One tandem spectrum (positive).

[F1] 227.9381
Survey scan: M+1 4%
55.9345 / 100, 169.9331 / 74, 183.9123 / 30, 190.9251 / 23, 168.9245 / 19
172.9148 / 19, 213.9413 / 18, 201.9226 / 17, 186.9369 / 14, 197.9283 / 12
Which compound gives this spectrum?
Reads as inorganic or metal-containing ion. Confidence 0.80. Observed at 14.3 min. Energy setting: 60.

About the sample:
Instrument: Thermo Q Exactive Orbitrap
Study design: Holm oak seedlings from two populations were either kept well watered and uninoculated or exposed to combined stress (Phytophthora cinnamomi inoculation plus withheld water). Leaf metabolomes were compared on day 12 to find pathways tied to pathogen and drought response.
Run type: standard
Material: cytokinins mix
Method: positive mode
This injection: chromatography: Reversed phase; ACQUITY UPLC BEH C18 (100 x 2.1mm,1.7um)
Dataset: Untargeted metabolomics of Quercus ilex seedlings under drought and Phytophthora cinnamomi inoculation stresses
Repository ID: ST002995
